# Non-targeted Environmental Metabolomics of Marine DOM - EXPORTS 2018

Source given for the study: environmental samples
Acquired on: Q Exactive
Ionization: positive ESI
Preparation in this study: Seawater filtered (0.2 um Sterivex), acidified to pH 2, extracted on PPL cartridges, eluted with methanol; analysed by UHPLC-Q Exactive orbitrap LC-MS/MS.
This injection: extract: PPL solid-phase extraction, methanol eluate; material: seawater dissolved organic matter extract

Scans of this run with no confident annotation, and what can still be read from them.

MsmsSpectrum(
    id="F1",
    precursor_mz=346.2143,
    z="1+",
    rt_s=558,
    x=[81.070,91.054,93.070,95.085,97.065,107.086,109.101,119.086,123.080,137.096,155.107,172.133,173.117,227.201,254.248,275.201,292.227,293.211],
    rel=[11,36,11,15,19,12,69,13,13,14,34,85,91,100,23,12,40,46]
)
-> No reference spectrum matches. Formula candidates: C17H33NO4P+ 0.12. Small ions: 173.117 C9H17O3+, 172.133 C9H18NO2+, 155.107 C9H15O2+, 137.096 C9H13O+, 119.086 C9H11+, 109.101 C8H13+, 107.086 C8H11+, 97.065 C6H9O+, 95.085 C7H11+, 93.070 C7H9+, 91.054 C7H7+, 81.070 C6H9+. Commonly read as 91.054 (benzyl or tropylium), though other structures fit.

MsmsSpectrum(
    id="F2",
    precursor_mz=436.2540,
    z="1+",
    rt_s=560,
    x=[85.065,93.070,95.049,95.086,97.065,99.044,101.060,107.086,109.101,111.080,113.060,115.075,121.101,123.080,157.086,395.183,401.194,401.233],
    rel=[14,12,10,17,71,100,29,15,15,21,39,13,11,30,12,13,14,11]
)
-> C20H38NO9+; most likely C20H34O9 as [M+NH4]+. No structure assigned. Confidence 0.84.
Annotated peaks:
- 85.065 C5H9O+
- 93.070 C7H9+
- 95.049 C6H7O+
- 95.086 C7H11+
- 97.065 C6H9O+
- 99.044 C5H7O2+
- 101.060 C5H9O2+
- 107.086 C8H11+
- 109.101 C8H13+
- 111.080 C7H11O+
- 113.060 C6H9O2+
- 115.075 C6H11O2+
- 121.101 C9H13+
- 157.086 C8H13O3+

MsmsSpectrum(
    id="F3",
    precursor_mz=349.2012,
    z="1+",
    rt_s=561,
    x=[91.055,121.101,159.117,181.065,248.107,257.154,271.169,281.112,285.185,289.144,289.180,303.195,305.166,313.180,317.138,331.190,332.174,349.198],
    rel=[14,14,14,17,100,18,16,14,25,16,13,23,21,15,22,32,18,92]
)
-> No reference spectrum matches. Formula: undetermined. Mass differences fit NH3 to 332.174, H2O to 331.190, CH2O2 to 303.195, CH2O2 + H2O to 285.185. Small ions: 159.117 C12H15+, 121.101 C9H13+, 91.055 C7H7+.

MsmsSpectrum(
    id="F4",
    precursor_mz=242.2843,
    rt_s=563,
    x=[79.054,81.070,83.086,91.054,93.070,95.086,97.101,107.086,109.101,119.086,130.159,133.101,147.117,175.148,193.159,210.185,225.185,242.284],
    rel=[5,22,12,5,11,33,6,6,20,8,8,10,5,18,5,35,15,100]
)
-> Best ion formula, uncertain: C16H36N+.

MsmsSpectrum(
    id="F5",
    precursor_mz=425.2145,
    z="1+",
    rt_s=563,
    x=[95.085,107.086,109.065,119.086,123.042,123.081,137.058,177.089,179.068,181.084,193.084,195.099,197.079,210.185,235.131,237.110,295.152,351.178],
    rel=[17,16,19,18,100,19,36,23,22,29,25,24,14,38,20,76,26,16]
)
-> C20H34NaO8+; most likely C20H34O8 as [M+Na]+. No structure assigned. Confidence 0.77.
Annotated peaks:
- 95.085 C7H11+
- 107.086 C8H11+
- 109.065 C7H9O+
- 119.086 C9H11+
- 123.042 C5H8NaO2+
- 137.058 C6H10NaO2+
- 177.089 C9H14NaO2+
- 179.068 C8H12NaO3+
- 181.084 C8H14NaO3+
- 193.084 C9H14NaO3+
- 195.099 C9H16NaO3+
- 197.079 C8H14NaO4+
- 235.131 C12H20NaO3+
- 237.110 C11H18NaO4+
- 295.152 C14H24NaO5+
- 351.178 C17H28NaO6+ (C3H6O2 lost)

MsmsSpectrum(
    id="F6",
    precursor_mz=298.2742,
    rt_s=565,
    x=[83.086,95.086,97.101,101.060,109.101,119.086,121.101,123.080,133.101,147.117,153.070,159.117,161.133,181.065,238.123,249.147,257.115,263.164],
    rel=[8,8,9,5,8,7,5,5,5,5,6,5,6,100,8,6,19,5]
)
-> Best ion formula, uncertain: C18H36NO2+. Much of the strong signal is not assigned to this ion.

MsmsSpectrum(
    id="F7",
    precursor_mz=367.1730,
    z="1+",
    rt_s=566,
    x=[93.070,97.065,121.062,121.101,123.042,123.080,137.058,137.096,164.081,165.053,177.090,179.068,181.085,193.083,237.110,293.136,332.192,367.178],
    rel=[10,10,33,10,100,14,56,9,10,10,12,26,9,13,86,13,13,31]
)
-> C17H28NaO7+; most likely C17H28O7 as [M+Na]+. No structure assigned. Confidence 0.80.
Annotated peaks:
- 93.070 C7H9+
- 97.065 C6H9O+
- 121.062 C6H10NaO+
- 121.101 C9H13+
- 123.042 C5H8NaO2+
- 137.058 C6H10NaO2+
- 137.096 C9H13O+
- 165.053 C7H10NaO3+
- 177.090 C11H13O2+
- 179.068 C8H12NaO3+
- 181.085 C8H14NaO3+
- 193.083 C9H14NaO3+
- 237.110 C11H18NaO4+
- 293.136 C14H22NaO5+ (C3H6O2 lost)

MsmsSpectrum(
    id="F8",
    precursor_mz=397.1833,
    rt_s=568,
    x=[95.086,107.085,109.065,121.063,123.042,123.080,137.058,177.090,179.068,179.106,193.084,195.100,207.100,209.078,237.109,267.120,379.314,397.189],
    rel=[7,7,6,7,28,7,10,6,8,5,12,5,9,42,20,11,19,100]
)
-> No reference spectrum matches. Formula candidates: C18H30NaO8+ 0.24. Small ions: 109.065 C7H9O+, 107.085 C8H11+, 95.086 C7H11+.

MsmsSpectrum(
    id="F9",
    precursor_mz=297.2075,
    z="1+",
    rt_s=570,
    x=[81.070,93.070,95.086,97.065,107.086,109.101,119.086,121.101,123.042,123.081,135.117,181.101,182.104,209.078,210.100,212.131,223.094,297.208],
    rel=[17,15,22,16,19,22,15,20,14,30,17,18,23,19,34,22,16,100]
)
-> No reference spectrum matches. Formula: undetermined. Small ions: 135.117 C10H15+, 121.101 C9H13+, 119.086 C9H11+, 109.101 C8H13+, 107.086 C8H11+, 97.065 C6H9O+, 95.086 C7H11+, 93.070 C7H9+, 81.070 C6H9+.

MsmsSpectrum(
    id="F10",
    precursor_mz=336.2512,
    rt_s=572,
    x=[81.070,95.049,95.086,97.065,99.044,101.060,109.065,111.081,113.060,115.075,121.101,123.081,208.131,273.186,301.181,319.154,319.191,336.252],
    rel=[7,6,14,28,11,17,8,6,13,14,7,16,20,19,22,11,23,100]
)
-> Best ion formula, uncertain: C18H35NNaO3+. This scan alone may not settle the call. Confidence 0.82.
Ranked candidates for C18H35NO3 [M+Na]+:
- 0.17 N-palmitoylglycine, CCCCCCCCCCCCCCCC(=O)NCC(=O)O
- 0.83 other
Annotated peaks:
- 81.070 C6H9+
- 95.049 C6H7O+
- 95.086 C7H11+
- 97.065 C6H9O+
- 99.044 C5H7O2+
- 101.060 C5H9O2+
- 109.065 C7H9O+
- 111.081 C7H11O+
- 113.060 C6H9O2+
- 115.075 C6H11O2+
- 121.101 C9H13+
- 208.131 C10H19NNaO2+
- 336.252 C18H35NNaO3+ precursor

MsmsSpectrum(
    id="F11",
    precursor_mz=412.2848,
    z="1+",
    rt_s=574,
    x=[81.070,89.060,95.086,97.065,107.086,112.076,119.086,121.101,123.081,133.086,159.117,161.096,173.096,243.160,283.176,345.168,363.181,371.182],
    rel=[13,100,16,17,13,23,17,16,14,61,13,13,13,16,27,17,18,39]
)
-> Best ion formula, uncertain: C26H38NO3+. Confidence 0.82.
Annotated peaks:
- 81.070 C6H9+
- 95.086 C7H11+
- 97.065 C6H9O+
- 107.086 C8H11+
- 112.076 C6H10NO+
- 119.086 C9H11+
- 121.101 C9H13+
- 159.117 C12H15+
- 161.096 C11H13O+
- 173.096 C12H13O+

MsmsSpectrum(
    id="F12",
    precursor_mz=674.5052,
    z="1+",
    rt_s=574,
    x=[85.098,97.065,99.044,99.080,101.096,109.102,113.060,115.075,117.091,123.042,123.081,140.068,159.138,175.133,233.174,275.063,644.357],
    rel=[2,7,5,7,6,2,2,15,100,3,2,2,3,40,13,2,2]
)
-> [M+NH4]+ of C33H68O12, probably PPG (11), CC(O)COC(C)COC(C)COC(C)COC(C)COC(C)COC(C)COC(C)COC(C)COC(C)COC(C)CO. Likely class: Organooxygen compounds. Confidence 0.70.
Ranked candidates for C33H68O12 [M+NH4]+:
- 0.70 PPG (11), CC(O)COC(C)COC(C)COC(C)COC(C)COC(C)COC(C)COC(C)COC(C)COC(C)COC(C)CO
- 0.30 other
Annotated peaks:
- 97.065 C6H9O+
- 99.044 C5H7O2+
- 99.080 C6H11O+
- 101.096 C6H13O+
- 115.075 C6H11O2+
- 117.091 C6H13O2+
- 175.133 C9H19O3+
- 233.174 C12H25O4+

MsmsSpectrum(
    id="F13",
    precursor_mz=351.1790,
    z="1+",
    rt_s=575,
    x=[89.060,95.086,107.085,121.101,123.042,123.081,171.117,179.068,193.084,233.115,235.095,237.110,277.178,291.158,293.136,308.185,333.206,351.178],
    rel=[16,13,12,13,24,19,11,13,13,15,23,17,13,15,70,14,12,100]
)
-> C17H28NaO6+; most likely C17H28O6 as [M+Na]+. No structure assigned. This scan alone may not settle the call. Confidence 0.78.
Annotated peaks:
- 89.060 C4H9O2+
- 95.086 C7H11+
- 107.085 C8H11+
- 121.101 C9H13+
- 123.042 C5H8NaO2+
- 171.117 C13H15+
- 179.068 C8H12NaO3+
- 193.084 C9H14NaO3+
- 233.115 C12H18NaO3+
- 235.095 C11H16NaO4+
- 237.110 C11H18NaO4+
- 277.178 C15H26NaO3+ (C2H2O3 lost)
- 291.158 C15H24NaO4+ (C2H4O2 lost)
- 293.136 C14H22NaO5+ (C3H6O lost)
- 351.178 C17H28NaO6+ precursor

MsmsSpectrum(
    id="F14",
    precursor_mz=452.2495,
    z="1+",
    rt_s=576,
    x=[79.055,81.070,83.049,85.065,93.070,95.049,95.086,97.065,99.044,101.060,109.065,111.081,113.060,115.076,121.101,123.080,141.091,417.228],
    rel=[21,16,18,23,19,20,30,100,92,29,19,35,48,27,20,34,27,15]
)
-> C20H38NO10+; most likely C20H34O10 as [M+NH4]+. No structure assigned. Confidence 0.74.
Annotated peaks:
- 79.055 C6H7+
- 81.070 C6H9+
- 83.049 C5H7O+
- 85.065 C5H9O+
- 93.070 C7H9+
- 95.049 C6H7O+
- 95.086 C7H11+
- 97.065 C6H9O+
- 99.044 C5H7O2+
- 101.060 C5H9O2+
- 109.065 C7H9O+
- 111.081 C7H11O+
- 113.060 C6H9O2+
- 115.076 C6H11O2+
- 121.101 C9H13+
- 141.091 C8H13O2+

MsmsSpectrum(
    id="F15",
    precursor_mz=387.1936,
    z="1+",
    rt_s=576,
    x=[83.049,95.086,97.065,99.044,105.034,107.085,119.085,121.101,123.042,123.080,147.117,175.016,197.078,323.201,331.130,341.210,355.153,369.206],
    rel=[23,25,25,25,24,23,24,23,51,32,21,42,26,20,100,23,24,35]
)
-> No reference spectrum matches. Formula: undetermined. Mass differences fit C4H8 to 331.130. Small ions: 147.117 C11H15+, 121.101 C9H13+, 119.085 C9H11+, 107.085 C8H11+, 99.044 C5H7O2+, 97.065 C6H9O+, 95.086 C7H11+, 83.049 C5H7O+.

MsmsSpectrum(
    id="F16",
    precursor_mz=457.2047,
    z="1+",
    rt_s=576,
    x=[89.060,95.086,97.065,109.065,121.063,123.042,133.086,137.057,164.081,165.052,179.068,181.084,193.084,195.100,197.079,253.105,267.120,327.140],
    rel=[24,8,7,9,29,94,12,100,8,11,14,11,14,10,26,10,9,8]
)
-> C20H34NaO10+; most likely C20H34O10 as [M+Na]+. No structure assigned. Confidence 0.86.
Annotated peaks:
- 89.060 C4H9O2+
- 95.086 C7H11+
- 97.065 C6H9O+
- 109.065 C7H9O+
- 121.063 C6H10NaO+
- 123.042 C5H8NaO2+
- 133.086 C6H13O3+
- 137.057 C6H10NaO2+
- 165.052 C7H10NaO3+
- 179.068 C8H12NaO3+
- 181.084 C8H14NaO3+
- 193.084 C9H14NaO3+
- 195.100 C9H16NaO3+
- 197.079 C8H14NaO4+
- 253.105 C11H18NaO5+
- 267.120 C12H20NaO5+

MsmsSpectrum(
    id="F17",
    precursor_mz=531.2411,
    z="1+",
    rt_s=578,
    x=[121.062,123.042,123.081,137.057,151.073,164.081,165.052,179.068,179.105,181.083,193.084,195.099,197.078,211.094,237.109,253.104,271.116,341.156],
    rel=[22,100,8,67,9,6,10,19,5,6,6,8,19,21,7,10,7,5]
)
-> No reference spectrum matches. Formula candidates: C23H40NaO12+ 0.34.

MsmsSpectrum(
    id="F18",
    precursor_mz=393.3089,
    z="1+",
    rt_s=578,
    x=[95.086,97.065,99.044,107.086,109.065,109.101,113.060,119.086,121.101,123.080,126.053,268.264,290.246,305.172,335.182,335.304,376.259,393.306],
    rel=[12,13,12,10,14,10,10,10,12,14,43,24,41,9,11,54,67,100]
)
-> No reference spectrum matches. Formula: undetermined. Small ions: 121.101 C9H13+, 119.086 C9H11+, 113.060 C6H9O2+, 109.101 C8H13+, 109.065 C7H9O+, 107.086 C8H11+, 99.044 C5H7O2+, 97.065 C6H9O+, 95.086 C7H11+.

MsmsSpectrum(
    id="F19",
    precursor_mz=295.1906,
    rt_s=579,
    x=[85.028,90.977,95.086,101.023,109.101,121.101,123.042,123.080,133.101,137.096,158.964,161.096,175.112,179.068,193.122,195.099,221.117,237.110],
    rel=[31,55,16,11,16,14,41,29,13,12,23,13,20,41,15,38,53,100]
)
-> Best ion formula, uncertain: C17H27O4+.

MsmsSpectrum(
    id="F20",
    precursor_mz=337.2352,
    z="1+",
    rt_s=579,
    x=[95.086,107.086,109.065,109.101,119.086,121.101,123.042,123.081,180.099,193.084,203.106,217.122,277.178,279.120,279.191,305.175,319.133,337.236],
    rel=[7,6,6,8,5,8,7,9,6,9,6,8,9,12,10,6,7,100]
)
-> C18H34NaO4+; most likely C18H34O4 as [M+Na]+. No structure assigned. This scan alone may not settle the call. Confidence 0.84.
Annotated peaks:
- 95.086 C7H11+
- 107.086 C8H11+
- 109.065 C7H9O+
- 109.101 C8H13+
- 119.086 C9H11+
- 121.101 C9H13+
- 123.042 C5H8NaO2+
- 193.084 C9H14NaO3+
- 277.178 C15H26NaO3+ (C3H8O lost)
- 337.236 C18H34NaO4+ precursor

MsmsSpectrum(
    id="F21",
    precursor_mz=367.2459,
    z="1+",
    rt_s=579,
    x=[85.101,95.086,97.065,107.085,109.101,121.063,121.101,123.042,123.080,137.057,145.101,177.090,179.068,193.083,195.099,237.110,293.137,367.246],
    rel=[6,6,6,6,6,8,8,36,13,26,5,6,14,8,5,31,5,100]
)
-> C19H36NaO5+; most likely C19H36O5 as [M+Na]+. No structure assigned. Confidence 0.88.
Annotated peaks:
- 85.101 C6H13+
- 95.086 C7H11+
- 97.065 C6H9O+
- 107.085 C8H11+
- 109.101 C8H13+
- 121.063 C6H10NaO+
- 121.101 C9H13+
- 123.042 C5H8NaO2+
- 137.057 C6H10NaO2+
- 145.101 C11H13+
- 179.068 C8H12NaO3+
- 193.083 C9H14NaO3+
- 195.099 C9H16NaO3+
- 237.110 C11H18NaO4+
- 367.246 C19H36NaO5+ precursor

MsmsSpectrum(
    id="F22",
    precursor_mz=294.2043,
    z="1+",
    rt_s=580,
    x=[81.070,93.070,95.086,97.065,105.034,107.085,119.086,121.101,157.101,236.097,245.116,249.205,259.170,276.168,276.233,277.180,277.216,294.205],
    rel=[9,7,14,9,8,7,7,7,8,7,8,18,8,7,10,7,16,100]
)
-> C15H29NNaO3+; most likely C15H29NO3 as [M+Na]+. No structure assigned. This ion alone may not settle the call. Confidence 0.92.
Annotated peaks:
- 81.070 C6H9+
- 93.070 C7H9+
- 95.086 C7H11+
- 97.065 C6H9O+
- 105.034 C7H5O+
- 107.085 C8H11+
- 119.086 C9H11+
- 121.101 C9H13+
- 157.101 C12H13+
- 294.205 C15H29NNaO3+ precursor

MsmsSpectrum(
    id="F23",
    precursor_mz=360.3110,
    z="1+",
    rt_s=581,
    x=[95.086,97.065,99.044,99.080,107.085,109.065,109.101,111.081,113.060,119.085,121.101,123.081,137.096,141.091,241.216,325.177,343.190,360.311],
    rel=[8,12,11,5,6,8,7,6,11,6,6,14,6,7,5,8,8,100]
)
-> Best ion formula, uncertain: C20H42NO4+. The call may need more than this one scan. Confidence 0.66.
Annotated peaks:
- 95.086 C7H11+
- 97.065 C6H9O+
- 99.044 C5H7O2+
- 99.080 C6H11O+
- 107.085 C8H11+
- 109.065 C7H9O+
- 109.101 C8H13+
- 111.081 C7H11O+
- 113.060 C6H9O2+
- 119.085 C9H11+
- 121.101 C9H13+
- 137.096 C9H13O+
- 141.091 C8H13O2+
- 241.216 C15H29O2+
- 360.311 C20H42NO4+ precursor

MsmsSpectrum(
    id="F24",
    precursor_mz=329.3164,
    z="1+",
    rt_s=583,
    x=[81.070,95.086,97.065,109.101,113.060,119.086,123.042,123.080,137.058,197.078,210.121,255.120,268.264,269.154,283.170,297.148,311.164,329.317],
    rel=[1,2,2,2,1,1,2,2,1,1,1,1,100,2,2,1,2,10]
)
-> [M+H]+ of C19H40N2O2; a weak lead is N,N-dimethyl-3-(tetradecanoylamino)propan-1-amine oxide, CCCCCCCCCCCCCC(=O)NCCC[N+](C)(C)[O-] or something close to it. Likely class: Fatty Acyls. Confidence 0.70.
Ranked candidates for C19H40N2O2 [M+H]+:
- 0.70 N,N-dimethyl-3-(tetradecanoylamino)propan-1-amine oxide, CCCCCCCCCCCCCC(=O)NCCC[N+](C)(C)[O-]
- 0.30 other
Annotated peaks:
- 268.264 C17H34NO+ (C2H7NO lost)
- 329.317 C19H41N2O2+ precursor

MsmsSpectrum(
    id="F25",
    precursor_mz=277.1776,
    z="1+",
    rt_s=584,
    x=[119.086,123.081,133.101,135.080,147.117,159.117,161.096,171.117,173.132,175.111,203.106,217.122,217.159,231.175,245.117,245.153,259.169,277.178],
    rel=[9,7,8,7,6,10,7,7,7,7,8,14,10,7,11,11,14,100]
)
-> C15H26NaO3+; most likely C15H26O3 as [M+Na]+. No structure assigned. This scan alone may not settle the call. Confidence 0.83.
Annotated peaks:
- 119.086 C9H11+
- 133.101 C10H13+
- 135.080 C9H11O+
- 147.117 C11H15+
- 159.117 C12H15+
- 171.117 C13H15+
- 173.132 C13H17+
- 175.111 C12H15O+
- 217.159 C15H21O+ (H5NaO2 lost)
- 277.178 C15H26NaO3+ precursor
